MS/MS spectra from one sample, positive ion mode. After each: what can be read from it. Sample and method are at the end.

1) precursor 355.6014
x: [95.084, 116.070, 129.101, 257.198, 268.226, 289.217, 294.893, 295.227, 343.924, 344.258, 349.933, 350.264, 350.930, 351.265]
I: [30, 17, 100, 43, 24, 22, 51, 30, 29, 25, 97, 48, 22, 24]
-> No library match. Formula: undetermined. Small ions: 116.070 C5H10NO2+. Retention 6.0 min.

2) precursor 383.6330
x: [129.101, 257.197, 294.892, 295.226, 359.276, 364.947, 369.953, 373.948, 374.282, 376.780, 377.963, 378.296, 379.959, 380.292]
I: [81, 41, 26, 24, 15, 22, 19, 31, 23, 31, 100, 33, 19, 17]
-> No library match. Formula: undetermined. Retention 6.5 min.

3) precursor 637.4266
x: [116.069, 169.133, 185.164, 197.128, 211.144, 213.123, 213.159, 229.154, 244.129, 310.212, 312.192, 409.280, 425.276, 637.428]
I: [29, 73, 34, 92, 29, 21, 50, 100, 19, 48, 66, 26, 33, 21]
ann: ["C5H10NO2+", "C9H17N2O+", "C10H21N2O+", "C10H17N2O2+", null, null, null, null, null, null, null, "C21H37N4O4+", "C21H37N4O5+", "C32H57N6O7+ precursor"]
-> Ion C32H57N6O7+, likely [M+H]+ of C32H56N6O7; structure open. Estimated probability 0.82. Retention 5.8 min.

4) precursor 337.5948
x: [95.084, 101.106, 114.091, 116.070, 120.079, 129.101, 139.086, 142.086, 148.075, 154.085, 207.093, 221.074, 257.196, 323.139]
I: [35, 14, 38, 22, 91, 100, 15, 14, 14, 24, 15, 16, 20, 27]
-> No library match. Formula: undetermined. Small ions: 116.070 C5H10NO2+, 101.106 C5H13N2+. Retention 6.2 min.

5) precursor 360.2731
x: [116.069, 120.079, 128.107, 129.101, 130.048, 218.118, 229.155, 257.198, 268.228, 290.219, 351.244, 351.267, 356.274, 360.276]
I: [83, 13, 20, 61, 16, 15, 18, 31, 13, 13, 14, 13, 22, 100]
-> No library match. Formula: undetermined. Small ions: 116.069 C5H10NO2+. Retention 6.3 min.

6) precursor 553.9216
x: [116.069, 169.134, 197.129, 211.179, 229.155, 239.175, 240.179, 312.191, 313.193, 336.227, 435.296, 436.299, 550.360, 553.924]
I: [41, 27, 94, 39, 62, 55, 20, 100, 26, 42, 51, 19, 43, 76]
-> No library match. Formula: undetermined. Small ions: 169.134 C9H17N2O+, 116.069 C5H10NO2+. Retention 6.1 min.

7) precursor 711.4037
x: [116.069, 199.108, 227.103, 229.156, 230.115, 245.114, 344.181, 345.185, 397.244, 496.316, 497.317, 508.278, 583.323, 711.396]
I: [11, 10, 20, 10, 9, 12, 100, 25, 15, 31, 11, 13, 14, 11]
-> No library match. Formula: undetermined. Small ions: 116.069 C5H10NO2+. Retention 6.5 min.

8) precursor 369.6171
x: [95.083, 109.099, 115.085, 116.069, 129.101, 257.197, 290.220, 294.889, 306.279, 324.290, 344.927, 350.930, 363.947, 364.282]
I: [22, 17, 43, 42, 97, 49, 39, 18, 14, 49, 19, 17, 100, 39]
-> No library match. Formula: undetermined. Small ions: 116.069 C5H10NO2+, 115.085 C5H11N2O+. Retention 6.1 min.

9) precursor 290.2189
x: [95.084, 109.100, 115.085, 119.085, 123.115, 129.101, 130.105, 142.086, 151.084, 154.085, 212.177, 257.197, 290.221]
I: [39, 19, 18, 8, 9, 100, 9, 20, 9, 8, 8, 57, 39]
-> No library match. Tentative formulas, best first: C17H28N3O+ 0.18. Small ions: 115.085 C5H11N2O+. Retention 6.1 min.

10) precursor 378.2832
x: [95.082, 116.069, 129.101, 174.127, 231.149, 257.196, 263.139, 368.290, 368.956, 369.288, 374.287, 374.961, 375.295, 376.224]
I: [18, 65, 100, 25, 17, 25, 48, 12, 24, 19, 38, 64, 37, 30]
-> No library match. Formula: undetermined. Small ions: 116.069 C5H10NO2+. Retention 6.1 min.

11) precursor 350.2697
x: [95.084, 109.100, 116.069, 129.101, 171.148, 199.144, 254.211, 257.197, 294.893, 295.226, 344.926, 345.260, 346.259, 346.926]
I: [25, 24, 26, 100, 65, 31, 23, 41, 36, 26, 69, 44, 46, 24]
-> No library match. Formula: undetermined. Small ions: 116.069 C5H10NO2+. Retention 6.0 min.

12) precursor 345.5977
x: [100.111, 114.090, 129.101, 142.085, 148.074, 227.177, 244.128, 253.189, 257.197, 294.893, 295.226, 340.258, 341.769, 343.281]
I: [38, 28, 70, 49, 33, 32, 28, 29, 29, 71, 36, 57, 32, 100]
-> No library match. Formula: undetermined. Small ions: 100.111 C6H14N+. Retention 5.9 min.

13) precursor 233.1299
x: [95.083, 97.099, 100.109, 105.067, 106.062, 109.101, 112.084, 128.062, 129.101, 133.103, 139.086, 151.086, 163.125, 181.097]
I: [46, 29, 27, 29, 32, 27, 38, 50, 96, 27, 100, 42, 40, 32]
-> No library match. Tentative formulas, best first: C10H21N2O2S+ 0.38. Small ions: 109.101 C8H13+, 97.099 C7H13+. Retention 6.1 min.

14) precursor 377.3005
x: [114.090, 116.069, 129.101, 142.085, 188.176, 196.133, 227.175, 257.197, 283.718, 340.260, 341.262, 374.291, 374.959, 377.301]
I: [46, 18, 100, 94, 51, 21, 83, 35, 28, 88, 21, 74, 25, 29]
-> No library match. Formula: undetermined. Small ions: 116.069 C5H10NO2+. Retention 5.8 min.

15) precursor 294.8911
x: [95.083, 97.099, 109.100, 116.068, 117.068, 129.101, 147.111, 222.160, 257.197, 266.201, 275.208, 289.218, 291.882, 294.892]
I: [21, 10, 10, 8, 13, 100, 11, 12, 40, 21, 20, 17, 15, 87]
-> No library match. Formula: undetermined. Retention 5.9 min.

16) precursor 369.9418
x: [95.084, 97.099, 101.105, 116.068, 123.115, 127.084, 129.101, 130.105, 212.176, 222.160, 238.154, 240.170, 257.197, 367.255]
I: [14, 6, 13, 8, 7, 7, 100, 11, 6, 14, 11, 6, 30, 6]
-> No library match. Formula: undetermined. Small ions: 101.105 C5H13N2+, 97.099 C7H13+. Retention 6.5 min.

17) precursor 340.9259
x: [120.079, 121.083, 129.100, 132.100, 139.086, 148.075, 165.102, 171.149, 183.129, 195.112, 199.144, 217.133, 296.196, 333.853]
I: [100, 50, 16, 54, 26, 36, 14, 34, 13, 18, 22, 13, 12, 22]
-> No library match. Formula: undetermined. Retention 6.0 min.

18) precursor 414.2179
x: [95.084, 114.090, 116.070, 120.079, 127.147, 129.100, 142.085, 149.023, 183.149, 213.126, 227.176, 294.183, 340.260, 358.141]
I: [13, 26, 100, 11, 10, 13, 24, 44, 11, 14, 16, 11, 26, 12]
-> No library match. Formula: undetermined. Small ions: 127.147 C9H19+, 116.070 C5H10NO2+. Retention 5.7 min.

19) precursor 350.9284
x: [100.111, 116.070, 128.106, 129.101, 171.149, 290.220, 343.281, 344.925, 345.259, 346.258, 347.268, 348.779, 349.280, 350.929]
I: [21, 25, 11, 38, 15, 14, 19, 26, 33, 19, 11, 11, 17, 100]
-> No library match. Formula: undetermined. Small ions: 116.070 C5H10NO2+, 100.111 C6H14N+. Retention 6.1 min.

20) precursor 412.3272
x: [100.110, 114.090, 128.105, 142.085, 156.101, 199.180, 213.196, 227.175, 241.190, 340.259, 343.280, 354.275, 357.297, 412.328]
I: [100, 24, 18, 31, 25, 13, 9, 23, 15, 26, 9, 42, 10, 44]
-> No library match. Formula: undetermined. Small ions: 100.110 C6H14N+. Retention 6.4 min.

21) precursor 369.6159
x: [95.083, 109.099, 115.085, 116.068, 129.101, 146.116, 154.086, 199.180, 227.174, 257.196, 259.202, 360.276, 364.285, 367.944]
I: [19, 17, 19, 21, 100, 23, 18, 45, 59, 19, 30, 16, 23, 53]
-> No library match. Formula: undetermined. Small ions: 116.068 C5H10NO2+, 115.085 C5H11N2O+. Retention 6.6 min.

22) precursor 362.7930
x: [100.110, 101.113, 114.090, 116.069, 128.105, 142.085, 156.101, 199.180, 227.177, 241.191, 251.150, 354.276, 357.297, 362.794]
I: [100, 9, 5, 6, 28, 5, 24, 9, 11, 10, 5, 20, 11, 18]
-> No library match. Formula: undetermined. Small ions: 116.069 C5H10NO2+, 100.110 C6H14N+. Retention 5.8 min.

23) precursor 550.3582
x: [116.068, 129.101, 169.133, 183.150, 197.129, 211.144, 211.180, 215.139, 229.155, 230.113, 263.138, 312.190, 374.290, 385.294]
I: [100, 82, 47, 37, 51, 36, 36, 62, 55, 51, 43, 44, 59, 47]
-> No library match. Formula: undetermined. Small ions: 116.068 C5H10NO2+. Retention 5.8 min.

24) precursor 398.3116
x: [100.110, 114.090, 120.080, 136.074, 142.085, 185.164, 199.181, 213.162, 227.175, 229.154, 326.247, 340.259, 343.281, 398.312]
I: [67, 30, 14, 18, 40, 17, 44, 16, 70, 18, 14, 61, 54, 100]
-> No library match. Formula: undetermined. Small ions: 100.110 C6H14N+. Retention 5.7 min.

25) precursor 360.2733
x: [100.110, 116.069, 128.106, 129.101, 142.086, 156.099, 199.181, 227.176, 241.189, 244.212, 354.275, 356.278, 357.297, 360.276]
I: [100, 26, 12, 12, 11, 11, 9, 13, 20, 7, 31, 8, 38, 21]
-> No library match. Formula: undetermined. Small ions: 116.069 C5H10NO2+, 100.110 C6H14N+. Retention 5.9 min.

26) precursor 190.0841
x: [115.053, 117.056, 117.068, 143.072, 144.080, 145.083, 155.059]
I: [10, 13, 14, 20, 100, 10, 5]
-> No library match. Tentative formulas, best first: C11H12NO2+ 0.78. The first would be C11H11NO2 as [M+H]+. Assuming C11H12NO2+: peaks explained: 144.080 C10H10N+, 117.068 C9H9+, 115.053 C9H7+. Mass differences fit C2H5NO2 to 115.053. Retention 5.8 min.

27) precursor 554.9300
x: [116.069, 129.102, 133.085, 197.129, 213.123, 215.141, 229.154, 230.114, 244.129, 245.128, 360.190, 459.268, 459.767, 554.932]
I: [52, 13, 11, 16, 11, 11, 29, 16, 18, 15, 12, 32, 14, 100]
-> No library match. Formula: undetermined. Small ions: 116.069 C5H10NO2+. Retention 6.3 min.

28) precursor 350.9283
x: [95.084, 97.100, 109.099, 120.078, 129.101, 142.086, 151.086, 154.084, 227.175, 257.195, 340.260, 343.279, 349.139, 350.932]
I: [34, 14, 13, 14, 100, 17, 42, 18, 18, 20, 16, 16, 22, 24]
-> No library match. Formula: undetermined. Small ions: 97.100 C7H13+. Retention 6.6 min.

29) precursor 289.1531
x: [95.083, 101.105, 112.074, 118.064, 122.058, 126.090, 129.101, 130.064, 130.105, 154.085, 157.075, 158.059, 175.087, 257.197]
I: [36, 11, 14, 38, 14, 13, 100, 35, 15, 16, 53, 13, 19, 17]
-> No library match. Tentative formulas, best first: C16H21N2O3+ 0.45. Small ions: 130.064 C9H8N+, 101.105 C5H13N2+. Retention 6.4 min.

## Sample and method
Source: Xenorhabdus
Acquired on: impact
Preparation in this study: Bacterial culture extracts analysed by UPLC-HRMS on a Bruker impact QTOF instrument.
Study design: UPLC-HRMS screen of 30 entomopathogenic bacterial strains of the genera Xenorhabdus and Photorhabdus. Culture extracts of each strain were measured alongside blanks and medium controls to compare their metabolite profiles.
Data set: Xenorhabdus Photorhabdus GoetheUni
